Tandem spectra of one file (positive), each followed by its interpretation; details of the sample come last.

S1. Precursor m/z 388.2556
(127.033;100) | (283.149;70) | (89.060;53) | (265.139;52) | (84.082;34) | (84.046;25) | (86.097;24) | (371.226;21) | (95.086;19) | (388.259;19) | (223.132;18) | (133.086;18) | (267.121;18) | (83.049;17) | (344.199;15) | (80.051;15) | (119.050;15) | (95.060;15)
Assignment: Ion formula probably C16H38NO9+. A better scan would help confirm this. Much of the strong signal is not assigned to this ion. Observed at 2.4 min.

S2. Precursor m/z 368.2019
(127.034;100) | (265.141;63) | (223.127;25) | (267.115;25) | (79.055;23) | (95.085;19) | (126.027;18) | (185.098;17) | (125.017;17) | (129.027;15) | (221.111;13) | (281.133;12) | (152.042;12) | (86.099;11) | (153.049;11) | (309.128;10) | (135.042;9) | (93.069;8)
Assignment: Low-mass fragments fit 79.055 C6H7+. No formula scored well. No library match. Observed at 2.5 min.

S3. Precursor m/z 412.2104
(184.074;100) | (86.097;67) [C5H12N+] | (125.000;58) [C2H6O4P+] | (412.210;33) [C17H35NO8P+ precursor] | (104.108;31) [C5H14NO+] | (98.984;13) [H4O4P+] | (87.100;7) | (127.033;7) | (109.101;7) [C8H13+] | (229.142;7) [C12H21O4+] | (81.069;5) [C6H9+] | (151.035;4) | (185.075;4) | (79.054;3) | (105.112;3)
Assignment: A weak lead: LPC 9:1;O, C17H34NO8P, [M+H]+. Confidence 0.51. Observed at 2.5 min.

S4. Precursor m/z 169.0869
(81.033;100) [C5H5O+ (C4H8O2 lost)] | (95.049;40) [C6H7O+ (C3H6O2 lost)] | (137.061;36) [C8H9O2+ (CH4O lost)] | (79.055;36) [C6H7+ (C3H6O3 lost)] | (91.054;29) [C7H7+ (C2H6O3 lost)] | (81.069;24) [C6H9+ (C3H4O3 lost)] | (105.049;12) | (110.090;12) | (123.088;11) | (119.053;10) | (140.042;9) | (91.039;8) [C3H7O3+ (C6H6 lost)] | (109.069;8) | (82.028;8) | (95.074;7) | (106.053;7) | (122.060;6) | (108.053;5)
Assignment: Ion C9H13O3+, likely [M+H]+ of C9H12O3; structure open. Confidence 0.85. Observed at 2.5 min.

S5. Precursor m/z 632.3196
(184.074;100) | (86.097;37) [C5H12N+] | (125.000;28) [C2H6O4P+] | (104.108;27) [C5H14NO+] | (632.315;9) [C30H51NO11P+ precursor] | (630.306;8) | (185.079;7) | (110.071;5) | (120.080;4) | (127.032;4) | (614.309;3) | (258.112;3)
Assignment: Ion formula probably C30H51NO11P+. This ion alone may not settle the call. Confidence 0.64. Observed at 2.6 min.

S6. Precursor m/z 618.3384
(184.074;100) | (86.097;39) [C5H12N+] | (125.001;31) [C2H6O4P+] | (104.107;30) [C5H14NO+] | (311.081;24) [C18H16O3P+] | (156.079;14) [C4H15NO3P+] | (108.045;11) [C6H6NO+] | (618.339;7) [C30H53NO10P+ precursor] | (92.049;7) [C6H6N+] | (156.013;7) [C2H6NO7+] | (98.985;6) [H4O4P+] | (616.325;6) | (185.081;5) [C9H13O4+] | (84.082;5) [C5H10N+] | (91.056;4) | (105.111;4) | (79.056;3) | (110.075;3)
Assignment: A weak lead: PC 22:4;O2, C30H52NO10P, [M+H]+. Confidence 0.63. Observed at 2.7 min.

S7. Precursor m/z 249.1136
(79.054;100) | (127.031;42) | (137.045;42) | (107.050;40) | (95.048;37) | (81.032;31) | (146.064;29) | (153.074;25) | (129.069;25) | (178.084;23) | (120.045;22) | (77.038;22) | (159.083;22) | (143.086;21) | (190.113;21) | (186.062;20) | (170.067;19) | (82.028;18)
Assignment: Ion formula C14H17O4+; adduct and structure open. A better scan would help confirm this. Much of the strong signal is not assigned to this ion. Observed at 2.6 min.

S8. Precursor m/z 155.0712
(81.034;100) [C5H5O+ (C3H6O2 lost)] | (95.050;39) [C6H7O+ (C2H4O2 lost)] | (90.949;10) | (112.041;5) | (100.075;5) | (108.082;5) | (82.038;4) | (96.053;4) | (122.096;4) | (81.069;3) | (92.948;3) | (107.049;3) | (96.090;3) | (131.976;3)
Assignment: Ion C8H11O3+, likely [M+H]+ of C8H10O3; structure open. Confidence 0.80. Observed at 2.5 min.
Possible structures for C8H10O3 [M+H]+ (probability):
methyl 3-(furan-2-yl)propanoate, COC(=O)CCc1ccco1 0.05
methyl 3-(furan-3-yl)propanoate, COC(=O)CCc1ccoc1 0.05
other 0.90

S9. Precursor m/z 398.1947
(184.073;100) [C5H15NO4P+] | (86.097;78) [C5H12N+] | (125.000;52) [C2H6O4P+] | (104.107;43) [C5H14NO+] | (84.081;39) [C5H10N+] | (127.034;28) | (95.086;25) [C7H11+] | (126.023;19) | (398.196;17) [C16H33NO8P+ precursor] | (84.045;17) [C4H6NO+] | (110.072;13) | (120.082;13) [C8H10N+] | (91.054;12) [C7H7+] | (129.104;10) | (95.048;9) [C6H7O+] | (121.084;9) | (107.050;8) [C7H7O+] | (81.034;8) [C5H5O+]
Assignment: Ion C16H33NO8P+, likely [M+H]+ of C16H32NO8P; structure open. Confidence 0.89. Observed at 2.4 min.

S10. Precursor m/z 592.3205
(184.074;100) | (86.096;42) [C5H12N+] | (125.000;36) [C2H6O4P+] | (104.107;33) [C5H14NO+] | (590.310;6) | (98.986;5) [H4O4P+] | (79.055;5) [C6H7+] | (574.315;5) [C28H49NO9P+ (H2O lost)] | (93.070;5) [C7H9+] | (105.069;4) [C8H9+] | (258.114;4) [C15H16NO3+] | (121.064;3)
Assignment: [M+H]+ of C28H50NO10P; a weak lead is 2-(prostaglandin H2)-glycero-3-phosphocholine, CCCCCC(O)C=CC1C2CC(OO2)C1CC=CCCCC(=O)OC(CO)COP(=O)([O-])OCC[N+](C)(C)C or something close to it. Class: Fatty Acyls. Confidence 0.51. Observed at 2.7 min.
Possible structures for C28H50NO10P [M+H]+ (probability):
2-(prostaglandin H2)-glycero-3-phosphocholine, CCCCCC(O)C=CC1C2CC(OO2)C1CC=CCCCC(=O)OC(CO)COP(=O)([O-])OCC[N+](C)(C)C 0.16
2-(prostaglandin E2)-glycero-3-phosphocholine, CCCCCC(O)C=CC1C(O)CC(=O)C1CC=CCCCC(=O)OC(CO)COP(=O)([O-])OCC[N+](C)(C)C 0.12
other 0.72

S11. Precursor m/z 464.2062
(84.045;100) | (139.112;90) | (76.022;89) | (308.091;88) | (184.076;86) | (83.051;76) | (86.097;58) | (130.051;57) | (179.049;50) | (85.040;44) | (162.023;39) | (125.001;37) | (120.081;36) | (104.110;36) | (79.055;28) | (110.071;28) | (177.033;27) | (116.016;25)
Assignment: Low-mass fragments fit 120.081 C8H10N+, 86.097 C5H12N+, 85.040 C3H5N2O+, 84.045 C4H6NO+, 83.051 C5H7O+, 79.055 C6H7+. Possible markers: 120.081 (phenylalanine immonium), 84.045 (glutamate or glutamine fragment). Tentative formulas, best first: C19H34N3O8S+ (score 0.31, explains 96%). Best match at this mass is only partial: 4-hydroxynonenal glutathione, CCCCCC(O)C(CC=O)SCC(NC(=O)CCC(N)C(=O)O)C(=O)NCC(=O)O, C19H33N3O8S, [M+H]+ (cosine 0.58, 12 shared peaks). Observed at 2.5 min.

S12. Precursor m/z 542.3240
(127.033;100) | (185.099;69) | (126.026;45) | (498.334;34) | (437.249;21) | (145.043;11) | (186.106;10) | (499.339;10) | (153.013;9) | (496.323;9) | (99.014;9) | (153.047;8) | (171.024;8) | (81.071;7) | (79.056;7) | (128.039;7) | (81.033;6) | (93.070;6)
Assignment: Precursor loses CO2 to 498.334. Low-mass fragments fit 81.071 C6H9+, 79.056 C6H7+. No formula scored well. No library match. Observed at 2.6 min.

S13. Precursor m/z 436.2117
(76.022;100) [C2H6NS+] | (84.045;80) [C4H6NO+] | (159.085;62) [C8H15OS+] | (86.098;40) [C5H12N+] | (162.023;39) [C5H8NO3S+] | (125.001;31) | (79.054;29) [C6H7+] | (87.027;26) [C4H7S+] | (116.019;22) | (109.102;20) [C8H13+] | (86.989;20) [C3H3OS+] | (184.075;19) | (89.005;18) [C3H5OS+] | (88.022;16) [C3H6NS+] | (127.113;15) [C8H15O+] | (81.071;12) [C6H9+] | (104.108;12) [C5H14NO+] | (105.072;12) [C5H13S+]
Assignment: Ion C18H34N3O7S+, likely [M+H]+ of C18H33N3O7S; structure open. Confidence 0.85. Observed at 2.6 min.
Possible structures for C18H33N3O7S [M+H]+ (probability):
NC(CCC(=O)NC(CSCCCCCCCCO)C(=O)NCC(=O)O)C(=O)O (in silico) 0.06
CCCCCC(CCO)SCC(NC(=O)CCC(N)C(=O)O)C(=O)NCC(=O)O (in silico) 0.05
Glutamyl-S-(C8H17O)-cysteinylglycine, CCCCCCCC(O)SCC(NC(=O)CCC(N)C(=O)O)C(=O)NCC(=O)O 0.03
other 0.86

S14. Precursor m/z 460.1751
(84.045;100) [C4H6NO+] | (177.034;80) | (79.054;59) [C6H7+] | (131.045;48) [C4H7N2O3+] | (93.071;43) [C7H9+] | (76.022;39) [C2H6NS+] | (91.055;38) [C7H7+] | (86.098;38) [C5H12N+] | (85.040;37) [C3H5N2O+] | (179.050;32) | (460.172;30) [C19H30N3O8S+ precursor] | (83.052;28) | (184.074;27) | (130.051;25) [C5H8NO3+] | (95.049;25) [C6H7O+] | (162.023;24) [C5H8NO3S+] | (125.000;22) [C4HN2O3+] | (105.070;21) [C8H9+]
Assignment: Ion formula probably C19H30N3O8S+. Confidence 0.61. Observed at 2.5 min.
Possible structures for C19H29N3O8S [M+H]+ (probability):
CCC=CC=CC(CC(=O)O)SCC(NC(=O)CCC(N)C(=O)O)C(=O)NCC(=O)O (in silico) 0.10
other 0.90

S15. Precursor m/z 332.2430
(85.028;100) [C4H5O2+] | (273.180;10) | (84.081;9) [C5H10N+] | (129.074;9) | (91.057;7) | (81.057;7) | (79.056;6) [C6H7+] | (137.046;6) [C4H9O5+] | (116.064;6) | (203.083;6) | (255.163;6) | (144.105;6) | (147.117;5) [C11H15+] | (200.030;5) | (211.086;5) | (241.091;5) | (277.140;5) | (203.105;5)
Assignment: Ion formula C17H34NO5+; adduct and structure open. Class: Fatty Acyls. A better scan would help confirm this. Confidence 0.97. Observed at 2.7 min.

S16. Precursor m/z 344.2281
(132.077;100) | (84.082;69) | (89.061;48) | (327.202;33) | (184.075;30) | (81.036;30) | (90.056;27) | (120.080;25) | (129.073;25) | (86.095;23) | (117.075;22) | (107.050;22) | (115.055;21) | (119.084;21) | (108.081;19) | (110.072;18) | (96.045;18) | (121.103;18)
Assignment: Precursor loses NH3 to 327.202. Low-mass fragments fit 121.103 C9H13+, 115.055 C9H7+, 90.056 C3H8NO2+, 89.061 C4H9O2+, 86.095 C5H12N+, 84.082 C5H10N+. Possible markers: 89.061 (polyethylene glycol unit), 84.082 (lysine or pipecolate immonium). Tentative formulas, best first: C18H34NO3S+ (score 0.10, explains 86%). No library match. Observed at 2.4 min.

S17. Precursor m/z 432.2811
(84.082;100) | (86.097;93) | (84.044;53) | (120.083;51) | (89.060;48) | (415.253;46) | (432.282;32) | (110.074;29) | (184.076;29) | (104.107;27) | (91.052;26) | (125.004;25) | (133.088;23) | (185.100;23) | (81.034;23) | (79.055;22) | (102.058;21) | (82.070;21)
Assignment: Precursor loses NH3 to 415.253. Low-mass fragments fit 104.107 C5H14NO+, 89.060 C4H9O2+, 86.097 C5H12N+, 84.082 C5H10N+, 79.055 C6H7+. Possible markers: 104.107 (choline), 89.060 (polyethylene glycol unit), 84.082 (lysine or pipecolate immonium). No formula scored well. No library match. Observed at 2.5 min.

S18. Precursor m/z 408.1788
(184.074;100) | (125.001;90) [C2H6O4P+] | (86.097;87) [C5H12N+] | (104.107;58) [C5H14NO+] | (408.180;24) [C17H31NO8P+ precursor] | (98.984;23) [H4O4P+] | (84.080;18) [C5H10N+] | (79.055;17) [C6H7+] | (84.045;13) [C4H6NO+] | (129.103;11) | (83.061;11) | (110.072;10) | (107.050;10) [C7H7O+] | (87.100;9) | (120.080;9) [C8H10N+] | (105.070;9) [C8H9+] | (81.071;8) [C6H9+] | (135.081;8) [C9H11O+]
Assignment: Ion formula probably C17H31NO8P+. Confidence 0.70. Observed at 2.4 min.

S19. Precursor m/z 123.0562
(123.055;100) [C6H7N2O+ precursor] | (80.050;84) [C5H6N+ (HNCO lost)] | (96.046;29) [C5H6NO+ (HCN lost)] | (78.036;17) | (106.030;11) [C6H4NO+ (NH3 lost)] | (105.046;4) [C6H5N2+ (H2O lost)] | (95.059;3)
Assignment: [M+H]+ of C6H6N2O, probably Nicotinamide, NC(=O)c1cccnc1. A better scan would help confirm this. Confidence 0.72. Observed at 2.6 min.
Possible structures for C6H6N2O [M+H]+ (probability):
Nicotinamide, NC(=O)c1cccnc1 0.72
other 0.28

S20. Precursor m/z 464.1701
(97.065;100) [C6H9O+] | (115.022;93) [C5H7OS+] | (84.045;88) [C4H6NO+] | (84.080;83) [C5H10N+] | (110.071;80) [C5H8N3+] | (86.097;79) [C5H12N+] | (125.061;60) [C7H9O2+] | (120.081;57) [C8H10N+] | (76.021;45) [C2H6NS+] | (129.103;37) [C6H13N2O+] | (81.070;31) [C6H9+] | (189.058;28) [C8H13O3S+] | (157.032;22) [C7H9O2S+] | (123.058;21) [C3H11N2OS+] | (130.050;21) [C5H8NO3+] | (95.062;19) [C5H7N2+] | (136.078;18) [C5H14NOS+] | (233.059;18)
Assignment: Ion C18H30N3O9S+, likely [M+H]+ of C18H29N3O9S; structure open. Confidence 0.75. Observed at 2.4 min.

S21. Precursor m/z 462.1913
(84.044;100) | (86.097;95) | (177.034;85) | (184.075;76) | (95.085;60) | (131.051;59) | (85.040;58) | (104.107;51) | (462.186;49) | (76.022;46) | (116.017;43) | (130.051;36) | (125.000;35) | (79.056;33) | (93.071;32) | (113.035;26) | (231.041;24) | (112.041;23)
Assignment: Low-mass fragments fit 112.041 C5H6NO2+, 104.107 C5H14NO+, 93.071 C7H9+, 86.097 C5H12N+, 85.040 C3H5N2O+, 79.056 C6H7+. Possible markers: 104.107 (choline). Tentative formulas, best first: C19H32N3O8S+ (score 0.10, explains 100%). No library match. Observed at 2.6 min.

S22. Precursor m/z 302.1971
(81.070;100) [C6H9+] | (302.196;21) [C15H28NO5+ precursor] | (85.030;21) [C4H5O2+] | (99.083;19) | (79.055;16) [C6H7+] | (117.071;11) [C9H9+] | (86.095;8) [C5H12N+] | (130.065;7) [C9H8N+] | (129.070;6) [C10H9+] | (138.058;6) | (156.074;6) | (285.098;6) | (131.061;6) | (243.123;6) [C12H19O5+ (C3H9N lost)] | (105.073;5) | (159.095;5) | (120.090;5) | (133.066;5) [C9H9O+]
Assignment: Ion formula C15H28NO5+; adduct and structure open. A better scan would help confirm this. Confidence 0.94. Observed at 2.5 min.

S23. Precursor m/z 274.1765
(90.055;100) [C3H8NO2+] | (132.078;98) | (91.056;65) [C7H7+] | (107.050;54) [C7H7O+] | (274.180;47) | (84.044;42) [C4H6NO+] | (81.071;38) [C6H9+] | (127.029;24) | (109.065;24) [C7H9O+] | (82.067;22) | (107.090;22) | (95.087;19) [C7H11+] | (137.055;19) [C3H9N2O4+] | (145.066;17) [C10H9O+] | (95.056;17) | (174.098;16) | (85.066;15) [C5H9O+] | (161.061;15)
Assignment: Ion formula probably C12H24N3O4+. Class: Carboxylic acids and derivatives. A better scan would help confirm this. Confidence 0.81. Observed at 2.5 min.

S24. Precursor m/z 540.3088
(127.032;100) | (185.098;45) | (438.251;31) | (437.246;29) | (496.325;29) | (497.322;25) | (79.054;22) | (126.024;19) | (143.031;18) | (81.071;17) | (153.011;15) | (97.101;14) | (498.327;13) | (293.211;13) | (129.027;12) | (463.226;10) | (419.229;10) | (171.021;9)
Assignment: Low-mass fragments fit 97.101 C7H13+, 81.071 C6H9+. No formula scored well. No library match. Observed at 2.7 min.

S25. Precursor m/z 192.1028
(192.102;100) [C11H14NO2+ precursor] | (150.093;31) [C9H12NO+ (C2H2O lost)] | (134.062;12) [C8H8NO+ (C3H6O lost)] | (108.081;12) [C7H10N+ (C4H4O2 lost)] | (149.080;10) | (174.090;7) [C11H12NO+ (H2O lost)] | (106.065;6) [C7H8N+ (C4H6O2 lost)] | (107.073;6) | (151.096;3) | (181.075;3) | (127.033;3) | (105.070;3) [C8H9+ (C3H5NO2 lost)] | (122.060;3) [C7H8NO+ (C4H6O lost)] | (93.059;3) | (91.054;2) [C7H7+] | (135.062;2) | (165.094;2) | (115.054;2) [C9H7+ (C2H7NO2 lost)]
Assignment: Ion formula C11H14NO2+; adduct and structure open. A better scan would help confirm this. Confidence 0.93. Observed at 2.5 min.

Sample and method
Organism: Mus musculus
Mass spectrometer: maXis
Material: heart tissue
Health: uninfected control
Study: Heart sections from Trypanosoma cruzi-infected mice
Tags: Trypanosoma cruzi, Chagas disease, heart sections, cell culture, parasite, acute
